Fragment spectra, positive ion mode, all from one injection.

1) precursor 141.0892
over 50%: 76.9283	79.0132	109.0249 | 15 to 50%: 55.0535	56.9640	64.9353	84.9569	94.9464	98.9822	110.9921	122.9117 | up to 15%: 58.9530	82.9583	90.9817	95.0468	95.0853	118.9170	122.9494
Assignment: Mass differences fit C2H6O to 95.0468. Elutes at 8.1 min.

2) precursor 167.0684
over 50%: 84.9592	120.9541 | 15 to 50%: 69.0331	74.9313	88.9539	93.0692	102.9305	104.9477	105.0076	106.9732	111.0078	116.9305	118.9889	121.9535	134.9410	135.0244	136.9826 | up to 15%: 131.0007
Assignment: Unknown. Elutes at 6.3 min.

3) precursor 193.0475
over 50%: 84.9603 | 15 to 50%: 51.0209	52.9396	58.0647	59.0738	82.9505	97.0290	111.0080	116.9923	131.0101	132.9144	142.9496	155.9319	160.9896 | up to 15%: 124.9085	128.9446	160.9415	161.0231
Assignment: Not annotated. Elutes at 6.1 min.

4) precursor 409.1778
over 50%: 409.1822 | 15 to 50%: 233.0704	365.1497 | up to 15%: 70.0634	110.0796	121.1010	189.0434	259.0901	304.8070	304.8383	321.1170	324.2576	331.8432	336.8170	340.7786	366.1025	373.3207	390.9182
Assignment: No confident match or formula. Elutes at 7.5 min.

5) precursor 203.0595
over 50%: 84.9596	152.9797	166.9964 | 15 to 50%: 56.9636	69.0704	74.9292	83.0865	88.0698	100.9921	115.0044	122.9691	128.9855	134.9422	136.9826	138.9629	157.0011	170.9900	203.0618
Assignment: No annotation. Elutes at 6.4 min.

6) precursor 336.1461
over 50%: 336.1458 [C12H27NNaO6S+ (precursor)] | 15 to 50%: 160.9902 [C5H5O4S+]	198.1483 [C11H20NO2+] | up to 15%: 55.0523	60.0787	153.0849	161.0149	176.1628	193.0859	206.0429	239.0501	250.9016	258.8751	282.8831	290.7353	300.8723	300.9025	318.8607
Assignment: [M+Na]+ of C12H27NO6S; best candidate, uncertain: CCCCOCC(O)C[N+](C)(C)CC(O)CS(=O)(=O)[O-]. This scan alone may not settle the call. Estimated probability 0.68. Elutes at 5.9 min.
Ranked candidates for C12H27NO6S [M+Na]+: CCCCOCC(O)C[N+](C)(C)CC(O)CS(=O)(=O)[O-], p=0.68; something else, p=0.32

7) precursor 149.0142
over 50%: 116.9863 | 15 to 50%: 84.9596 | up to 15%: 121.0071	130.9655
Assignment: Likely inorganic or metal-containing ion. Estimated probability 0.80. Elutes at 6.8 min.

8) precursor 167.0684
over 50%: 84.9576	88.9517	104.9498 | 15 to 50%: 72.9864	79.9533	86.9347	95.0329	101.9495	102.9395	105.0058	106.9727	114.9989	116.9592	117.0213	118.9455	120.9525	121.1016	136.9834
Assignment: Not annotated. Elutes at 7.4 min.

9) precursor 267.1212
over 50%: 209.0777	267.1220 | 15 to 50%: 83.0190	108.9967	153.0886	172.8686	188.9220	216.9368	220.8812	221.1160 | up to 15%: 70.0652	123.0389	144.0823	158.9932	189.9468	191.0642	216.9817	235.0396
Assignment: Mass differences fit CH2O2 to 221.1160. Elutes at 7.2 min.

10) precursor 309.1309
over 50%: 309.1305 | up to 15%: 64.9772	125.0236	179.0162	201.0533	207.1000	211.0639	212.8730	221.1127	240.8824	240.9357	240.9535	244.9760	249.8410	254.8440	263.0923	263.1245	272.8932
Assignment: Mass differences fit CH2O2 to 263.1245. Elutes at 7.1 min.

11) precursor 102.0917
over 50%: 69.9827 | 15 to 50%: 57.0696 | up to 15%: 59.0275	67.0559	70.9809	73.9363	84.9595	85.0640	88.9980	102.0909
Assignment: Ion formula C5H12NO+; adduct and structure open. Some main peaks are unassigned, so the spectrum may be mixed. Elutes at 5.9 min.

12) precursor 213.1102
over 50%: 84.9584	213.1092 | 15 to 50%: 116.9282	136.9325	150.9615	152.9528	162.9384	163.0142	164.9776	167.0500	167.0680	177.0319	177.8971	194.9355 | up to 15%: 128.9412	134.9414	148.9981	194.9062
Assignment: Mass differences fit C2H6O to 167.0680. Elutes at 6.6 min.

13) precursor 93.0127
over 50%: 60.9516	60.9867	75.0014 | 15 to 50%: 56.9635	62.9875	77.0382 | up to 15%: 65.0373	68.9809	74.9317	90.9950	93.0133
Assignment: Likely inorganic or metal-containing ion. This scan alone may not settle the call. Estimated probability 0.74. Elutes at 7.7 min.

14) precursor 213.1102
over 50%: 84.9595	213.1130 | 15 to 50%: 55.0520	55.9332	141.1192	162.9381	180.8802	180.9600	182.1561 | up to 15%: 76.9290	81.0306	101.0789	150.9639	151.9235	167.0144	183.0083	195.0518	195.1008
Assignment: No annotation. Elutes at 7.9 min.

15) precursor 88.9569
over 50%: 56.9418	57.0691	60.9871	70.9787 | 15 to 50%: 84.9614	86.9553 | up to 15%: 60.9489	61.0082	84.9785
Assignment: Likely inorganic or metal-containing ion. Estimated probability 0.80. Elutes at 6.4 min.

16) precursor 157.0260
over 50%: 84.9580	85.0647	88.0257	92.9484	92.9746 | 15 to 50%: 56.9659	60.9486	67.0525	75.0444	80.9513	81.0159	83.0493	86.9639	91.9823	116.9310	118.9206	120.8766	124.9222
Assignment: No annotation. Elutes at 7.6 min.

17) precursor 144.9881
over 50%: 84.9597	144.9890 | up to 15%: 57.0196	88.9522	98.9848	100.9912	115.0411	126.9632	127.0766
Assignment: Likely inorganic or metal-containing ion. Estimated probability 0.80. Elutes at 6.7 min.

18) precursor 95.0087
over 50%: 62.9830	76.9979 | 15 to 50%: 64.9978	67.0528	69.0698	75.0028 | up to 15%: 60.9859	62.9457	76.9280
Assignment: Mass differences fit H2O to 76.9979, HF to 75.0028, CH2O to 64.9978, CH4O to 62.9830. Elutes at 7.4 min.

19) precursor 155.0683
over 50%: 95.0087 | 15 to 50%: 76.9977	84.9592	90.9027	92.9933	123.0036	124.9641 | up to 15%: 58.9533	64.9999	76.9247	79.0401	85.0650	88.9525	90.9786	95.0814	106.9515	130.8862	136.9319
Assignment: Tentative composition C6H12NaO3+. The call may need more than this one scan. Some main peaks are unassigned, so the spectrum may be mixed. Elutes at 7.9 min.

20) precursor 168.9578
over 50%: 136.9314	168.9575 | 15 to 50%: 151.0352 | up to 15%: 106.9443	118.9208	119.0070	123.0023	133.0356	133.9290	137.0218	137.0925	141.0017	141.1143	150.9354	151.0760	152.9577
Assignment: Likely inorganic or metal-containing ion. This scan alone may not settle the call. Estimated probability 0.78. Elutes at 7.8 min.

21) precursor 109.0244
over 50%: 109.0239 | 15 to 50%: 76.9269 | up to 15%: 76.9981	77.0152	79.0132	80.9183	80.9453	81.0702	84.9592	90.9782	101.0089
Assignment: Mass differences fit CH2O to 79.0132, CH4O to 76.9981. Elutes at 7.4 min.

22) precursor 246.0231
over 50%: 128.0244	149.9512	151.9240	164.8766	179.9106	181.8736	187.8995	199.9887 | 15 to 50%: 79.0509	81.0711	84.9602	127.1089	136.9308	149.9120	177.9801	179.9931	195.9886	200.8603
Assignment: Ion formula C7H13NNaO3S2+; adduct and structure open. This ion alone may not settle the call. Some main peaks are unassigned, so the spectrum may be mixed. Elutes at 7.2 min.

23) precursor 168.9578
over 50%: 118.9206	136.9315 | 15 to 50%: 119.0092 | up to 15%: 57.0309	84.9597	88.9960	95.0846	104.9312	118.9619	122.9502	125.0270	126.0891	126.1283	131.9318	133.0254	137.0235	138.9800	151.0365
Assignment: Likely inorganic or metal-containing ion. Estimated probability 0.80. Elutes at 6.7 min.

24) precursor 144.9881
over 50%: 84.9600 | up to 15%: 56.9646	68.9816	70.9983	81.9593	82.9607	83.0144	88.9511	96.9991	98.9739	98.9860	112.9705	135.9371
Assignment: Likely inorganic or metal-containing ion. Estimated probability 0.80. Elutes at 7.8 min.

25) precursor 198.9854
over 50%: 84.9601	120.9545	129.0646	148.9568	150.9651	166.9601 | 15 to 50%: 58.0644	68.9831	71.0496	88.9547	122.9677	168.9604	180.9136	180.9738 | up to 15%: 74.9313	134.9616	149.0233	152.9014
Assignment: Mass differences fit H2O to 180.9738. Elutes at 5.9 min.

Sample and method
Organism or sample type: Mus musculus
MS platform: 6545 Q-TOF LC/MS
Preparation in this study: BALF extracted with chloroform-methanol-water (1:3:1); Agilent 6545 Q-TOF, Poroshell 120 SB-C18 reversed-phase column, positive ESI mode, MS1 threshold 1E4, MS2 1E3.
Run details: latitude and longitude as deposited: 40.00 N, 83.02 W; extract: chloroform-methanol-water (1:3:1); health: ARDS; material: bronchoalveolar lavage fluid; treatment: ARDS, sham treatment
Data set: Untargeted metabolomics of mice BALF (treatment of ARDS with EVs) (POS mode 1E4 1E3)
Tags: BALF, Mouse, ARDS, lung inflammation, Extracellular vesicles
